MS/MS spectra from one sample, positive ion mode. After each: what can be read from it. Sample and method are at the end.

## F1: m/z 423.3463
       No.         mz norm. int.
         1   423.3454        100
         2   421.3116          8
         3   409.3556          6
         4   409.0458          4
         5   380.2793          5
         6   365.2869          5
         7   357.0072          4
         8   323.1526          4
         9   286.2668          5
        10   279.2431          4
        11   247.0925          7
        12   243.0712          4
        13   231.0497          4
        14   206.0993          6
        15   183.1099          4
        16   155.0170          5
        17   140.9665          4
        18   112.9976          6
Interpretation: The ion is C24H48NaO4+. Another ion of the same compound would help confirm this. Retention time: 627 s.

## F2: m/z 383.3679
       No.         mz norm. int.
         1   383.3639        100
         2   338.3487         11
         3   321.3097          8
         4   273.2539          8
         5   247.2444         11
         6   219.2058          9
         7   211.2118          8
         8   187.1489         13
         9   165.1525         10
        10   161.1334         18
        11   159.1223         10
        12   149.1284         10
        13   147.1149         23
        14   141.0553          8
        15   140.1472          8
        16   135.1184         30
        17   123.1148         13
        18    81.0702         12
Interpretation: Mass differences fit CH3NO to 338.3487. Small ions: 161.1334 C12H17+, 149.1284 C6H17N2O2+, 81.0702 C6H9+. No formula scored well. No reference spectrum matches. Retention time: 643 s.

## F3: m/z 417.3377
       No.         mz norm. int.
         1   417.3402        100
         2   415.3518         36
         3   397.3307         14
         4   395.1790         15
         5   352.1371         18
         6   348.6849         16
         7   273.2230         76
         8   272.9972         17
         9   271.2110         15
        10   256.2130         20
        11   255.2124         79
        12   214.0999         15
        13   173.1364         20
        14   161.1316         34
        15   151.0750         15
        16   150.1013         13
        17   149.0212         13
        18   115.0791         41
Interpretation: The ion is C27H45O3+. Retention time: 636 s.

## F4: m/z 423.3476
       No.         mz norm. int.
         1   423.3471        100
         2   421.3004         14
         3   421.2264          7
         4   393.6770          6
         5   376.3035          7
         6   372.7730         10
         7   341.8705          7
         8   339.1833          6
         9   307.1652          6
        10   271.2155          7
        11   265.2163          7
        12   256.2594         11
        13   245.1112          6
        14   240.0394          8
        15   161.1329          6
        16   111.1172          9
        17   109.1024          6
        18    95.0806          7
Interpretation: Tentative composition C24H48NaO4+. Another ion of the same compound would help confirm this. Retention time: 628 s.

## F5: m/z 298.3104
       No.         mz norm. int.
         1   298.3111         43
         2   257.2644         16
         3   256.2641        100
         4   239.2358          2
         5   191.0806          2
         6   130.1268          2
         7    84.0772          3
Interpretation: Likely formula C19H39NO ([M+H]+, ion C19H40NO+). Class: Fatty Acyls. This scan alone may not settle the call. Estimated probability 0.92. Retention time: 637 s.
Peak assignments: 256.2641 C16H34NO+ (loss of C3H6); 298.3111 C19H40NO+ precursor
Structure candidates for C19H39NO [M+H]+, most likely first: Palmitoylisopropylamide, CCCCCCCCCCCCCCCC(=O)NC(C)C: 0.30; Hexadecanoic acid propylamide, CCCCCCCCCCCCCCCC(=O)NCCC: 0.03; something else: 0.67

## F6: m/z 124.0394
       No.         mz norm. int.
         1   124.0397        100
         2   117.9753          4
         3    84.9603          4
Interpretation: Tentative composition C6H6NO2+. This scan alone may not settle the call. Retention time: 654 s.

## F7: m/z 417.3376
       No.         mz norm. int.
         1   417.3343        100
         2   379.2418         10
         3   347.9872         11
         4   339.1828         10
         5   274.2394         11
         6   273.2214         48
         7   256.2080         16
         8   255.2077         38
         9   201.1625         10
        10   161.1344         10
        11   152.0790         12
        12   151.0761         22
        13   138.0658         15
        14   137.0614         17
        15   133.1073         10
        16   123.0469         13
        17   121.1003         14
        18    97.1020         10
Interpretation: The ion is C27H45O3+. Retention time: 622 s.

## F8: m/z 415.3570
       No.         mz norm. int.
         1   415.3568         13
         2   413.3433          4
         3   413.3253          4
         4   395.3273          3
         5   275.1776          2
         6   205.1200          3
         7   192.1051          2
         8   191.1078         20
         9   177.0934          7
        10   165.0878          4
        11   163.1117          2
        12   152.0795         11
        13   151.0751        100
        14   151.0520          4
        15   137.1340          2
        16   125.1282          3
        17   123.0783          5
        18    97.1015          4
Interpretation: Tentative composition C28H47O2+. This scan alone may not settle the call. Estimated probability 0.79. Retention time: 627 s.
Peak assignments: 151.0751 C9H11O2+; 191.1078 C12H15O2+; 415.3568 C28H47O2+ precursor
Structure candidates for C28H46O2 [M+H]+, most likely first: CC(C)=CCCC(C)CCCC(C)CCCC1(C)CCc2cc(O)c(C)c(C)c2O1: 0.10; CC(=CCCC1(C)CCc2cc(O)c(C)c(C)c2O1)CCCC(C)CCCC(C)C: 0.09; CC(=CCCC(C)CCCC1(C)CCc2cc(O)c(C)c(C)c2O1)CCCC(C)C: 0.07; CC(=CCCC(C)CCCC1(C)CCc2c(C)c(O)cc(C)c2O1)CCCC(C)C: 0.06; CC(C)=CCCC(C)CCCC(C)CCCC1(C)CCc2c(C)c(O)cc(C)c2O1: 0.05; something else: 0.63

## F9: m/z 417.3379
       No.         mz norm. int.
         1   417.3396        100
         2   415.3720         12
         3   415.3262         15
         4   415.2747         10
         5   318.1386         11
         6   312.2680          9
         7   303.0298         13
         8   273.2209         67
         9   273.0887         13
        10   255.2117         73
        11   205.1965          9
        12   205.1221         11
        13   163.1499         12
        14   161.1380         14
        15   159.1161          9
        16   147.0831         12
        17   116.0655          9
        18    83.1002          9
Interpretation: The ion is C27H45O3+. Retention time: 637 s.

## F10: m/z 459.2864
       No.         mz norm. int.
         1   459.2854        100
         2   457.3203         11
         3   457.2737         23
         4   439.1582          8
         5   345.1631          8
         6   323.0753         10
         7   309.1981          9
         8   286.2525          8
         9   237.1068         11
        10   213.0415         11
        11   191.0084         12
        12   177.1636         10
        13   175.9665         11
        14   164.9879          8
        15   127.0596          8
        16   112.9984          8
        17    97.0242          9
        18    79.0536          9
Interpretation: No formula scored well. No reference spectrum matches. Retention time: 640 s.

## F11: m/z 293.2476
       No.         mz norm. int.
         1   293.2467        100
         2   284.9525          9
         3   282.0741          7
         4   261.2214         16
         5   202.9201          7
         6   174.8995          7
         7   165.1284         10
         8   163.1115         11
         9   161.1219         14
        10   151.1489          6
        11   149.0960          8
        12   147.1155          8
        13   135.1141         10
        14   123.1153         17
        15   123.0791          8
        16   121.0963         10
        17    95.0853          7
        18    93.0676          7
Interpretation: The ion is C19H33O2+. Retention time: 629 s.

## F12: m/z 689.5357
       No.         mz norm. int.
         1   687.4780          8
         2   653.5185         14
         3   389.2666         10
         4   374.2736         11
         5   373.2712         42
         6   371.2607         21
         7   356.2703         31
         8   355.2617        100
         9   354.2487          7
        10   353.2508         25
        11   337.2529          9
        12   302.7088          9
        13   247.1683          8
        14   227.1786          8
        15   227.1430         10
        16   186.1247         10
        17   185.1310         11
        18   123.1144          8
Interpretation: Tentative composition C42H73O7+. Class: Steroids and steroid derivatives. Estimated probability 0.78. Retention time: 646 s.
Peak assignments: 227.1430 C16H19O+; 227.1786 C17H23+; 247.1683 C16H23O2+; 337.2529 C24H33O+; 353.2508 C24H33O2+; 355.2617 C24H35O2+; 356.2703 C24H36O2+•; 371.2607 C24H35O3+; 389.2666 C24H37O4+; 653.5185 C42H69O5+ (loss of 2 H2O)

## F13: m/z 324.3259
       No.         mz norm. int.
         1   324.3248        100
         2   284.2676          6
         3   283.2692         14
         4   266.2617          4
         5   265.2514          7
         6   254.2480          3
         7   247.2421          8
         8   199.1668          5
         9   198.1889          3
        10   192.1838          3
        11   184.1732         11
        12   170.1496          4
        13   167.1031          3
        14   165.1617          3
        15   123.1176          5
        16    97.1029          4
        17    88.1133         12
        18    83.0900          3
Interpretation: Tentative composition C21H42NO+. Retention time: 618 s.

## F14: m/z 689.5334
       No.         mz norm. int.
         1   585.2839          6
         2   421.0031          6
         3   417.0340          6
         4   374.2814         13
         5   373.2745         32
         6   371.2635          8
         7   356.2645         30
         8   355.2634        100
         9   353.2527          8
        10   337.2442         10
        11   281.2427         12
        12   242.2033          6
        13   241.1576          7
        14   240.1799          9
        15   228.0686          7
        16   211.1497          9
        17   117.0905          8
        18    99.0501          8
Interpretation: Tentative composition C42H73O7+. Estimated probability 0.59. Retention time: 645 s.
Peak assignments: 117.0905 C6H13O2+; 211.1497 C16H19+; 241.1576 C17H21O+; 353.2527 C17H37O7+; 355.2634 C24H35O2+; 373.2745 C24H37O3+; 374.2814 C24H38O3+•

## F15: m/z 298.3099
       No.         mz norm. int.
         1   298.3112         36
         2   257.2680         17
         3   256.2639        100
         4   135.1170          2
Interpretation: Likely formula C19H39NO ([M+H]+, ion C19H40NO+). Class: Fatty Acyls. This scan alone may not settle the call. Estimated probability 0.92. Retention time: 635 s.
Peak assignments: 256.2639 C16H34NO+ (loss of C3H6); 298.3112 C19H40NO+ precursor
Structure candidates for C19H39NO [M+H]+, most likely first: Palmitoylisopropylamide, CCCCCCCCCCCCCCCC(=O)NC(C)C: 0.30; Hexadecanoic acid propylamide, CCCCCCCCCCCCCCCC(=O)NCCC: 0.03; something else: 0.67

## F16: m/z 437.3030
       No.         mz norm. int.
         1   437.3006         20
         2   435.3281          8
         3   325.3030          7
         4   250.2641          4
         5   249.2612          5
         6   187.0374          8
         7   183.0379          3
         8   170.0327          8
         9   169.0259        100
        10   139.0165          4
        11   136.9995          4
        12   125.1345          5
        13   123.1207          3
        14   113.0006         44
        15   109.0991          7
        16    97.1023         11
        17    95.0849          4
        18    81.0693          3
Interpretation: Tentative composition C22H46O6P+. Estimated probability 0.62. Retention time: 622 s.
Peak assignments: 95.0849 C7H11+; 97.1023 C7H13+; 113.0006 CH6O4P+; 136.9995 C3H6O4P+; 139.0165 C3H8O4P+; 169.0259 C4H10O5P+; 187.0374 C4H12O6P+; 437.3006 C22H46O6P+ precursor
Structure candidates for C22H45O6P [M+H]+, most likely first: 2-[2-[(Z)-octadec-9-enoxy]ethoxy]ethyl dihydrogen phosphate, CCCCCCCCC=CCCCCCCCCOCCOCCOP(=O)(O)O: 0.20; 2-(2-octadec-1-enoxyethoxy)ethyl dihydrogen phosphate, CCCCCCCCCCCCCCCCC=COCCOCCOP(=O)(O)O: 0.13; CCCCCCCCC=CCCCCCCCCOC(C(CO)OC)P(=O)(O)O: 0.13; something else: 0.54

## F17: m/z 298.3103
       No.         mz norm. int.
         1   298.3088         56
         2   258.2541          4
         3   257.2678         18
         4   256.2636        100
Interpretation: Likely formula C19H39NO ([M+H]+, ion C19H40NO+). Class: Fatty Acyls. This scan alone may not settle the call. Estimated probability 0.92. Retention time: 636 s.
Peak assignments: 256.2636 C16H34NO+ (loss of C3H6); 298.3088 C19H40NO+ precursor
Structure candidates for C19H39NO [M+H]+, most likely first: Palmitoylisopropylamide, CCCCCCCCCCCCCCCC(=O)NC(C)C: 0.30; Hexadecanoic acid propylamide, CCCCCCCCCCCCCCCC(=O)NCCC: 0.03; something else: 0.67

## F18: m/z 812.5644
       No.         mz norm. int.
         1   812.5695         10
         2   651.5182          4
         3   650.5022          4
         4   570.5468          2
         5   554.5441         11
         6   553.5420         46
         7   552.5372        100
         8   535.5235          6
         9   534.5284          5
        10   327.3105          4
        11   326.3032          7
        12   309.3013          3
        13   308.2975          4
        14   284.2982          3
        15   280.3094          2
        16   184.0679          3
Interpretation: Likely formula C41H82NO12P ([M+H]+, ion C41H83NO12P+). Estimated probability 0.82. Retention time: 625 s.
Peak assignments: 308.2975 C20H38NO+; 534.5284 C35H68NO2+; 535.5235 C39H67+; 552.5372 C35H70NO3+; 650.5022 C38H68NO7+; 812.5695 C41H83NO12P+ precursor

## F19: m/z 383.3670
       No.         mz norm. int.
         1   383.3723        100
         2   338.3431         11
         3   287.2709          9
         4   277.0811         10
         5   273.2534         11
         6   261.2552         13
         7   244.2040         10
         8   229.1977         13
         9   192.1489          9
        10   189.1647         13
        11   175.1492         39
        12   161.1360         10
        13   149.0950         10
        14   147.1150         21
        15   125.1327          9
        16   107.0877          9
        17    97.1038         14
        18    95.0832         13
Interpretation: Small ions: 125.1327 C9H17+. No formula scored well. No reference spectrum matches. Retention time: 642 s.

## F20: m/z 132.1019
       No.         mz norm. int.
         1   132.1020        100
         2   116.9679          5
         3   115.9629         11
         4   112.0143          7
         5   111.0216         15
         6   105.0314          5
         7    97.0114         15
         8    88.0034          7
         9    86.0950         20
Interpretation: Tentative composition C6H14NO2+. This scan alone may not settle the call. Retention time: 626 s.

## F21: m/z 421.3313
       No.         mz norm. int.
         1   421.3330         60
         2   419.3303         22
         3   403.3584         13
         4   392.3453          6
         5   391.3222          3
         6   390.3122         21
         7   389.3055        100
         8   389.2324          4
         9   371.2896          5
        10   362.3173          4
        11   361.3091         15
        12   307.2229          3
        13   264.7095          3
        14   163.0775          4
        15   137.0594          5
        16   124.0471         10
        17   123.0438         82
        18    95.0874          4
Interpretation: Tentative composition C26H45O4+. This scan alone may not settle the call. Estimated probability 0.90. Retention time: 618 s.
Peak assignments: 123.0438 C7H7O2+; 137.0594 C8H9O2+; 361.3091 C24H41O2+ (loss of C2H4O2); 389.3055 C25H41O3+ (loss of CH4O); 390.3122 C25H42O3+•

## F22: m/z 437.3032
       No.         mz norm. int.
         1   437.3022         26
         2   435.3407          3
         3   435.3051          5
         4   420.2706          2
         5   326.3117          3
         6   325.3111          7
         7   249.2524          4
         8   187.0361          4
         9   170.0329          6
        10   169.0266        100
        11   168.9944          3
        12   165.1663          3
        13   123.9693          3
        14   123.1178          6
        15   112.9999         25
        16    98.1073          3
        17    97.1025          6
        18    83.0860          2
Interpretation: Small ions: 123.1178 C9H15+, 97.1025 C7H13+. Candidate ion formulas, none certain: C22H46O6P+ 0.41. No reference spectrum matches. Retention time: 623 s.

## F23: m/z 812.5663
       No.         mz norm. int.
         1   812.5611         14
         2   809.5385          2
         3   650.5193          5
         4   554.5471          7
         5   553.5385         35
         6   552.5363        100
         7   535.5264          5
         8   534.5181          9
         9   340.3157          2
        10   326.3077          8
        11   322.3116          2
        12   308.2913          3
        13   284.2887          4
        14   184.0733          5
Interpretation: Likely formula C41H82NO12P ([M+H]+, ion C41H83NO12P+). Estimated probability 0.82. Retention time: 627 s.
Peak assignments: 184.0733 C5H15NO4P+; 326.3077 C20H40NO2+; 535.5264 C39H67+; 552.5363 C35H70NO3+; 650.5193 C35H72NO9+; 812.5611 C41H83NO12P+ precursor

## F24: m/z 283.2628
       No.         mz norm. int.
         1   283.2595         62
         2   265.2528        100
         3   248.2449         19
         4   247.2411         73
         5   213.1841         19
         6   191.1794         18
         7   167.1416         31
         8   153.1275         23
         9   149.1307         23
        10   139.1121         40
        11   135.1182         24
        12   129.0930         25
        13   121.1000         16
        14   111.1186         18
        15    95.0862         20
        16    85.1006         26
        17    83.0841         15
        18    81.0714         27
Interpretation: Mass differences fit H2O to 265.2528, 2 H2O to 247.2411. Candidate ion formulas, none certain: C18H35O2+ 0.95. If right, neutral C18H34O2, [M+H]+. Under C18H35O2+: assigned ions: 265.2528 C18H33O+, 247.2411 C18H31+, 213.1841 C13H25O2+, 153.1275 C10H17O+, 139.1121 C9H15O+, 135.1182 C10H15+, 95.0862 C7H11+, 85.1006 C6H13+. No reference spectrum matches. Retention time: 620 s.

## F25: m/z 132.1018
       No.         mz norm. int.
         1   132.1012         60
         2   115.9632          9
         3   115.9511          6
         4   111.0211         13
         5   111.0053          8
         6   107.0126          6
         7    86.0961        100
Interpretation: [M+H]+ of C6H13NO2; a weak lead is Leucine, CC(C)CC(N)C(=O)O or something close to it. Class: Carboxylic acids and derivatives. This scan alone may not settle the call. Estimated probability 0.52. Retention time: 620 s.
Peak assignments: 86.0961 C5H12N+ (loss of CH2O2); 132.1012 C6H14NO2+ precursor
Structure candidates for C6H13NO2 [M+H]+, most likely first: Leucine, CC(C)CC(N)C(=O)O: 0.52; Isoleucine, CCC(C)C(N)C(=O)O: 0.06; something else: 0.42

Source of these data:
Source: Mus musculus
Instrument: maXis
Study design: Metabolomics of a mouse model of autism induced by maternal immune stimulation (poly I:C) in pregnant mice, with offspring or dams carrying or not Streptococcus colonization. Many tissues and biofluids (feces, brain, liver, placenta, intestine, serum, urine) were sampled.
Run details: treatment: saline, Streptococcus; material: cecum
Study: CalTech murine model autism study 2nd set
